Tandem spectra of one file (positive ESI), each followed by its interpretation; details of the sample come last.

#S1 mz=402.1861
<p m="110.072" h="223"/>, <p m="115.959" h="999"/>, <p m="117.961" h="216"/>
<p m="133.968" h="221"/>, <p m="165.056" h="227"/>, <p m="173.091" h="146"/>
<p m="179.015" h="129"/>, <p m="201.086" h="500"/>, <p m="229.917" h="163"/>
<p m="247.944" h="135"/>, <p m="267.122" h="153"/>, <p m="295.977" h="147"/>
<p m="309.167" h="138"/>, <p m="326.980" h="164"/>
Unassigned. Retention time: 63 s.

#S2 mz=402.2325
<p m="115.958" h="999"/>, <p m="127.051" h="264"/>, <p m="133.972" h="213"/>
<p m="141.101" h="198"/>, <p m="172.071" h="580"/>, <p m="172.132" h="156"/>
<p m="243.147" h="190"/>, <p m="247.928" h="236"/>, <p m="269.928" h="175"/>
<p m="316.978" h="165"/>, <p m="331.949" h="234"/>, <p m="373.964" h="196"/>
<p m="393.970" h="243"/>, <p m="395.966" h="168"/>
Not annotated. Retention time: 139 s.

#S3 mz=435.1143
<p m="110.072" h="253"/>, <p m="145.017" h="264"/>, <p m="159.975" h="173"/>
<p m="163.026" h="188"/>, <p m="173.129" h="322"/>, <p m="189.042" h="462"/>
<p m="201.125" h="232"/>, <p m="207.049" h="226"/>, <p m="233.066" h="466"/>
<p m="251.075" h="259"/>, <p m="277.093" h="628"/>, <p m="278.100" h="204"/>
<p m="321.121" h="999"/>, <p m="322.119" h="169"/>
Formula candidates: C19H23N4O4S2+, score 0.13. Retention time: 107 s.

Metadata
Species: Homo sapiens
MS platform: maXis
Material: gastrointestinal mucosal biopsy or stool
Method: aqueous extract, maXis
Dataset: Human dataset
